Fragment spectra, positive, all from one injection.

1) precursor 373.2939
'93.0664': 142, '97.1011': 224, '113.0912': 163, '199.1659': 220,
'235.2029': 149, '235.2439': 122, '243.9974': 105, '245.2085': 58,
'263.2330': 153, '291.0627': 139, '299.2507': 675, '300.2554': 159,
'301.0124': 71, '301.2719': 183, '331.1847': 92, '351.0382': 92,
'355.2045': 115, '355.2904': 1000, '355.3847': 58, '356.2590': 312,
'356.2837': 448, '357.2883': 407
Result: Tentative composition C21H41O5+. A better scan would help confirm this. Some main peaks are unassigned, so the spectrum may be mixed. Retention 372 s.

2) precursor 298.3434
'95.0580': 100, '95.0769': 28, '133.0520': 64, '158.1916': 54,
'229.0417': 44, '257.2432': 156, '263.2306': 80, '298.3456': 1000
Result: Tentative composition C20H44N+. A better scan would help confirm this. Retention 374 s.

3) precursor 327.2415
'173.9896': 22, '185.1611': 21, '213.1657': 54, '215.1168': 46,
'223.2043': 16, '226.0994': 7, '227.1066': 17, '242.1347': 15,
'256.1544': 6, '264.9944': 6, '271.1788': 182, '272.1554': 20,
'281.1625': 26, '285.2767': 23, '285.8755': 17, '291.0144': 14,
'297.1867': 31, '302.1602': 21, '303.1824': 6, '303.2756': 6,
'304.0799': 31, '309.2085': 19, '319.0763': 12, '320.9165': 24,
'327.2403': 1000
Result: C21H31N2O+; most likely C21H30N2O as [M+H]+. No structure assigned. A better scan would help confirm this. Retention 375 s.

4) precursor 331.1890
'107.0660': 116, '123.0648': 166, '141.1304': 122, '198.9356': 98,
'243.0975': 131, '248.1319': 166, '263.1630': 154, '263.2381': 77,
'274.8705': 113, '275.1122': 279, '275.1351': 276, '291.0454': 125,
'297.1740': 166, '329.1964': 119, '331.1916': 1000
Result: Tentative composition C20H27O4+. A better scan would help confirm this. Retention 379 s.

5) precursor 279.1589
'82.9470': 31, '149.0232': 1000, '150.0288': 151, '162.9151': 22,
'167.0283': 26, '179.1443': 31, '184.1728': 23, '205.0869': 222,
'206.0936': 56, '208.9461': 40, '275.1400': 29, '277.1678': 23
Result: Main product ions: 205.0869 C12H13O3+, 149.0232 C8H5O3+. C16H23O4+; most likely C16H22O4 as [M+H]+. No structure assigned. Class: Benzene and substituted derivatives. Retention 380 s.
Structure candidates for C16H22O4 [M+H]+, most likely first: 0.12 Dibutyl phthalate, CCCCOC(=O)c1ccccc1C(=O)OCCCC; 0.88 other

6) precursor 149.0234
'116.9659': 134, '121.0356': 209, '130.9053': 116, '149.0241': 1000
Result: Tentative composition C8H5O3+. May be an in-source fragment. Retention 380 s.

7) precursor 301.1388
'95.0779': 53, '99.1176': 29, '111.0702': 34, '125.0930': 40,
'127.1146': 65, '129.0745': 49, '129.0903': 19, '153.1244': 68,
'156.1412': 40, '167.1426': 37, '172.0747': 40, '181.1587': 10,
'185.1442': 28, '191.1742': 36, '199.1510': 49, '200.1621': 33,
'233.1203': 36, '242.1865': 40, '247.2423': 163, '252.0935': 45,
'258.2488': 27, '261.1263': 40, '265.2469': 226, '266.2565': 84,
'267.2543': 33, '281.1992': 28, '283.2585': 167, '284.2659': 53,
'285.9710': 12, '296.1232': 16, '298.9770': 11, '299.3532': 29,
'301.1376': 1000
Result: Tentative composition C16H22NaO4+. A better scan would help confirm this. Retention 381 s.

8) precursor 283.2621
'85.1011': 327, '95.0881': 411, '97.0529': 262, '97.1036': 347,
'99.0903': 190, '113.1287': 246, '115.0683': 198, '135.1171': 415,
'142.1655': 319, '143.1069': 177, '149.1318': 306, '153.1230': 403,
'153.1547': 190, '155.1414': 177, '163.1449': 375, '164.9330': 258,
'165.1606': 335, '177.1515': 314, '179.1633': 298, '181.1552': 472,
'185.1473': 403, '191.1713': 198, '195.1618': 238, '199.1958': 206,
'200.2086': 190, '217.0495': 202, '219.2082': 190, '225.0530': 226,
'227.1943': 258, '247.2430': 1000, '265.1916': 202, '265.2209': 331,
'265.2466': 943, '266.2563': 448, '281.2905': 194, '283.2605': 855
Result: Assigned ions: 247.2430 C18H31+, 149.1318 C11H17+, 135.1171 C10H15+, 85.1011 C6H13+. Tentatively the lipid FA 18:1 (C18H34O2, [M+H]+). Some main peaks are unassigned, so the spectrum may be mixed. Retention 383 s.

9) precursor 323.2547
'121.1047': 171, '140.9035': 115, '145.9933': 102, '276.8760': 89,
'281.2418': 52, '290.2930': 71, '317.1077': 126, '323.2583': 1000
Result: Tentative composition C20H35O3+. A better scan would help confirm this. Retention 383 s.

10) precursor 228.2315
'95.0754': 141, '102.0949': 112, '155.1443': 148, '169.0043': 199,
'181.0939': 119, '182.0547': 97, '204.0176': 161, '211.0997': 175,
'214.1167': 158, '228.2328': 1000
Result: Tentative composition C14H30NO+. A better scan would help confirm this. Retention 383 s.

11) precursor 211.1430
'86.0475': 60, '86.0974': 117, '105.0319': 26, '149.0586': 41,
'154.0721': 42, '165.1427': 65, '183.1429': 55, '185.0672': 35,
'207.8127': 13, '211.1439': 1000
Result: C11H19N2O2+; most likely C11H18N2O2 as [M+H]+. No structure assigned. A better scan would help confirm this. Retention 386 s.
Structure candidates for C11H18N2O2 [M+H]+, most likely first: 0.29 Cyclo(proline-leucine), CC(C)CC1NC(=O)C2CCCN2C1=O; 0.71 other

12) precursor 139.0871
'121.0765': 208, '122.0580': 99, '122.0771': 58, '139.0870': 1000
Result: Fragment formulas: 122.0580 C7H8NO+, 121.0765 C7H9N2+. C7H11N2O+; most likely C7H10N2O as [M+H]+. No structure assigned. Retention 387 s.
Structure candidates for C7H10N2O [M+H]+, most likely first: 0.07 3-(2-methylimidazol-2-yl)propanal, CC1(CCC=O)N=CC=N1; 0.05 2,4-diamino-6-methylphenol, Cc1cc(N)cc(N)c1O; 0.04 1-(4-amino-3-pyridinyl)ethanol, CC(O)c1cnccc1N; 0.03 NC1=CC(O)C2CC=CN12 (in silico); 0.81 other

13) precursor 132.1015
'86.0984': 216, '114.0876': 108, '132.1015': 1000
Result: Ion formula C6H14NO2+; adduct and structure open. A better scan would help confirm this. Retention 389 s.

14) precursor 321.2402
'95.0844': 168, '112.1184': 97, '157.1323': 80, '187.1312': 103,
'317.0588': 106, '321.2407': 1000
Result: Ion formula C18H34NaO3+; adduct and structure open. Another ion of the same compound would help confirm this. Retention 390 s.

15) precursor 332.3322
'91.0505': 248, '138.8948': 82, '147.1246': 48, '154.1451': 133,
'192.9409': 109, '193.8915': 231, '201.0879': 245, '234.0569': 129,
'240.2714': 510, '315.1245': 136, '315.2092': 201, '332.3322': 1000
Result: Tentative composition C23H42N+. Some main peaks are unassigned, so the spectrum may be mixed. Retention 391 s.

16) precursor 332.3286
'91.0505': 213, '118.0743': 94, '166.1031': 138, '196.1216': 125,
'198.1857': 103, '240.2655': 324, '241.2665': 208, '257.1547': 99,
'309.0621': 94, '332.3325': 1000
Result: Tentatively Benzyl-dimethyl-tetradecylammonium, CCCCCCCCCCCCCC[N+](C)(C)Cc1ccccc1 or a related isomer (C23H42N, [M]+). Retention 392 s.

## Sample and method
Source: Staphylococcus warneri
Mass spectrometer: maXis
Preparation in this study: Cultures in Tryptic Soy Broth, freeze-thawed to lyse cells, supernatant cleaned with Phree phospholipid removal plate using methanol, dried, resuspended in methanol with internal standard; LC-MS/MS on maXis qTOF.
Run details: extract: methanol; medium: Tryptic Soy Broth; setting: healthy human skin isolate; material: bacterial culture supernatant extract
Project: Staphylococcus healthy skin isolates
